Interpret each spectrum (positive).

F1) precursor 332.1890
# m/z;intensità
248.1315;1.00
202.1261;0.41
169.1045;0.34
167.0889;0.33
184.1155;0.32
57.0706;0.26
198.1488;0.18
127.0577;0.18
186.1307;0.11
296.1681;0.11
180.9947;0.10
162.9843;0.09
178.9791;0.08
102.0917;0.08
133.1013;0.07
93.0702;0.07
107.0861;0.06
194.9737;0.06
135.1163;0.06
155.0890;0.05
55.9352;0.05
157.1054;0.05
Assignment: Ion C16H30NO4S+, likely [M+H]+ of C16H29NO4S; structure open. Confidence 0.87. Retention 370 s.
Assigned peaks: 296.1681 C16H26NO2S+ (2 H2O lost); 248.1315 C11H22NO3S+ (C5H8O lost); 202.1261 C10H20NOS+ (C6H10O3 lost); 198.1488 C11H20NO2+ (C5H10O2S lost); 186.1307 C10H20NS+ (C6H10O4 lost); 184.1155 C10H18NS+ (C6H12O4 lost); 169.1045 C10H17S+ (C6H13NO4 lost); 167.0889 C10H15S+ (C6H15NO4 lost); 157.1054 C9H17S+ (C7H13NO4 lost); 155.0890 C9H15S+ (C7H15NO4 lost); 135.1163 C10H15+ (C6H15NO4S lost); 133.1013 C10H13+ (C6H17NO4S lost); 127.0577 C7H11S+; 107.0861 C8H11+; 102.0917 C5H12NO+; 93.0702 C7H9+; 57.0706 C4H9+

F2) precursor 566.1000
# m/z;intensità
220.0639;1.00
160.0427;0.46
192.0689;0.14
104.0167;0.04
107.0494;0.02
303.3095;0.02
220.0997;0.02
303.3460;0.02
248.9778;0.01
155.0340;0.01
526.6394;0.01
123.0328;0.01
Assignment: Ranked ion formulas (unconfirmed): C28H19F3N3O5S+, score 0.48. Retention 376 s.

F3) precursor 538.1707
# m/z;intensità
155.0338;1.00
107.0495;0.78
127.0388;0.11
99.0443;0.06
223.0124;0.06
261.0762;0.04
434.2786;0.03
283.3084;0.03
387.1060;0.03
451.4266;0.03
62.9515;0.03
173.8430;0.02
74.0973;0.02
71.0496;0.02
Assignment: Low-mass fragments fit 107.0495 C7H7O+, 99.0443 C5H7O2+. Retention 353 s.

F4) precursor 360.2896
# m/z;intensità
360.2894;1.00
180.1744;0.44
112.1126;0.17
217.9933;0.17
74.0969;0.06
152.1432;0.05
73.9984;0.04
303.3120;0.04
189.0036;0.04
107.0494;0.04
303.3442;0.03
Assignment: Best ion formula, uncertain: C23H38NO2+. Confidence 0.62. Retention 363 s.
Assigned peaks: 360.2894 precursor; 180.1744 C12H22N+ (C11H16O2 lost); 152.1432 C10H18N+; 112.1126 C7H14N+; 107.0494 C7H7O+; 74.0969 C4H12N+

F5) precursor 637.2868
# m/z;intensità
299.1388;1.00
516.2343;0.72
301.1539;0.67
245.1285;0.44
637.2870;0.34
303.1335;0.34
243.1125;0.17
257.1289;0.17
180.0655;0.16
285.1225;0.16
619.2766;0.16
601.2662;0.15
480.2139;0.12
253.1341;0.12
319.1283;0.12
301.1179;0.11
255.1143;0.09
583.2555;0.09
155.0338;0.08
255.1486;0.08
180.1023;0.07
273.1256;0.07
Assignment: Neutral losses: 2 H2O to 601.2662. Retention 362 s.

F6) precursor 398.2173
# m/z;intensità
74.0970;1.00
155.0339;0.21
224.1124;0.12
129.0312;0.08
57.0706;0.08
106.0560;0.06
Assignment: Best ion formula, uncertain: C20H32NO7+. Confidence 0.80. Retention 364 s.
Assigned peaks: 155.0339 C7H7O4+; 74.0970 C4H12N+; 57.0706 C4H9+

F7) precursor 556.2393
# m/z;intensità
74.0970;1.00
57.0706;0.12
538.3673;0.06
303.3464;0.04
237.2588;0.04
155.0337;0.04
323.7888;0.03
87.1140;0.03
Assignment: Low-mass fragments fit 74.0970 C4H12N+. Ranked ion formulas (unconfirmed): C26H38NO12+, score 0.36. Retention 384 s.

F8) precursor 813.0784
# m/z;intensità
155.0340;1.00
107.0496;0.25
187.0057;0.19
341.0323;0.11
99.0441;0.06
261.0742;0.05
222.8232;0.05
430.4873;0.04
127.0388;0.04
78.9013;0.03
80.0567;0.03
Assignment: Low-mass fragments fit 107.0496 C7H7O+, 99.0441 C5H7O2+. Retention 357 s.

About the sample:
Source given for the study: environmental samples
Acquired on: Q Exactive HF
Preparation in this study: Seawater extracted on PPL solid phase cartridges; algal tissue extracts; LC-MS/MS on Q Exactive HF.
Setting: kelp forest site 1
Material: algal tissue extract
Title: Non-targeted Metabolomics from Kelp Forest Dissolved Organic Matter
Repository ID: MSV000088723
